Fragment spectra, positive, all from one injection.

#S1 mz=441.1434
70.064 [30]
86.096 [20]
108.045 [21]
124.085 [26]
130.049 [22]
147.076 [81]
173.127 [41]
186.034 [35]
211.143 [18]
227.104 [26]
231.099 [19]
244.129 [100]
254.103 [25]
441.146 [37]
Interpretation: [M+H]+ of C18H24N4O7S, probably Cc1cc(C)nc(NS(=O)(=O)c2ccc(NC3OC(CO)C(O)C(O)C3O)cc2)n1. Class: Benzene and substituted derivatives. This scan alone may not settle the call. (p = 0.71). It comes off at 127 s.
Chance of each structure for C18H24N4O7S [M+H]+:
Cc1cc(C)nc(NS(=O)(=O)c2ccc(NC3OC(CO)C(O)C(O)C3O)cc2)n1, p=0.71
none of these, p=0.29
Peaks:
441.146 C18H25N4O7S+ precursor
244.129 C10H18N3O4+ (loss of C8H7NO3S)
231.099 C12H13N3O2+•
227.104 C13H13N3O+•
211.143 C11H19N2O2+
147.076 C5H11N2O3+
130.049 C5H8NO3+
108.045 C6H6NO+
86.096 C5H12N+
70.064 C4H8N+

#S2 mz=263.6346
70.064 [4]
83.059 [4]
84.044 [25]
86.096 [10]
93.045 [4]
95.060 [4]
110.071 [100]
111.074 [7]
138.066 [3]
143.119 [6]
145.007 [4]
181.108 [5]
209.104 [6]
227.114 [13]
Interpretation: Unassigned. It comes off at 119 s.

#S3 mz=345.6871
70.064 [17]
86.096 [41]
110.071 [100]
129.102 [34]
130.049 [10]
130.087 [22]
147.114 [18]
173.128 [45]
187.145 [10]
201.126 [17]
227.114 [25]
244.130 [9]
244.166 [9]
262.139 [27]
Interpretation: Small ions: 130.049 C5H8NO3+, 110.071 C5H8N3+, 86.096 C5H12N+, 70.064 C4H8N+. Commonly read as 110.071 (histidine immonium), 86.096 (leucine or isoleucine immonium), 70.064 (proline immonium), though other structures fit. It comes off at 124 s.

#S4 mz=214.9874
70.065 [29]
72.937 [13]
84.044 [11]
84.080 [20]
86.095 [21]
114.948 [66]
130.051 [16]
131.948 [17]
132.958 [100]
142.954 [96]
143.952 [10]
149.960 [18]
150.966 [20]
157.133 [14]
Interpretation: Reads as inorganic or metal-containing ion. (p = 0.80). It comes off at 112 s.

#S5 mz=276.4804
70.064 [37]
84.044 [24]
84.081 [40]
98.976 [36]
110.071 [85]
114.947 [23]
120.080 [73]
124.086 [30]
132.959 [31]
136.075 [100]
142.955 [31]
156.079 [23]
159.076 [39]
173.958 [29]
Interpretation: No annotation. It comes off at 123 s.

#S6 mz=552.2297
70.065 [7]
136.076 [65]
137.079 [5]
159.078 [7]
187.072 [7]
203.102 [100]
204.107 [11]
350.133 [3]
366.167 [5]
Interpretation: Tentatively CC(NC(=O)C(N)CC(=O)O)C(=O)NC(Cc1ccc(O)cc1)C(=O)N1CCCC1C(=O)NC(CO)C(=O)O or a related isomer (C24H33N5O10, [M+H]+). (p = 0.52). It comes off at 123 s.
Chance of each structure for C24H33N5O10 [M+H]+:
CC(NC(=O)C(N)CC(=O)O)C(=O)NC(Cc1ccc(O)cc1)C(=O)N1CCCC1C(=O)NC(CO)C(=O)O, p=0.24
NCC(=O)NC(CCC(=O)O)C(=O)NC(Cc1ccc(O)cc1)C(=O)N1CCCC1C(=O)NC(CO)C(=O)O (in silico), p=0.03
none of these, p=0.73
Peaks:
203.102 C8H15N2O4+
187.072 C7H11N2O4+
136.076 C8H10NO+
70.065 C4H8N+

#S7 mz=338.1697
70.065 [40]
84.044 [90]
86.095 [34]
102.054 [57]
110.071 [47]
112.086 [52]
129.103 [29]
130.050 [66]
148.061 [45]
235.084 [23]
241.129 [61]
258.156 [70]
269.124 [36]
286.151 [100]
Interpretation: Best ion formula, uncertain: C16H24N3O5+. This spectrum alone may not be enough to confirm it. (p = 0.59). It comes off at 120 s.
Peaks:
286.151 C13H22N2O5+•
269.124 C13H19NO5+•
241.129 C12H19NO4+•
235.084 C12H13NO4+•
130.050 C5H8NO3+
129.103 C6H13N2O+
112.086 C5H10N3+
110.071 C5H8N3+
102.054 C4H8NO2+
84.044 C4H6NO+
70.065 C4H8N+

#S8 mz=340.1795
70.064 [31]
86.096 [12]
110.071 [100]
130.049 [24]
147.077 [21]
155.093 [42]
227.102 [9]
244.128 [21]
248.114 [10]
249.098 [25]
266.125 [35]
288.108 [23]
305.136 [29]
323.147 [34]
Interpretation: Reads as metal adduct ion. (p = 0.62). It comes off at 125 s.

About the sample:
Acquired on: impact
Study design: Pseudomonas aeruginosa PAO1 was grown statically for 72 h in nine artificial sputum media formulations and LB to compare secondary metabolite production. Each medium had growth wells and cell-free control wells. A follow-up compared SCFM1 with SCFM1 plus porcine gastric mucin.
Run details: time: 72 h; setting: static 24-well plate, 37 C; run type: medium control; medium: LB
Study: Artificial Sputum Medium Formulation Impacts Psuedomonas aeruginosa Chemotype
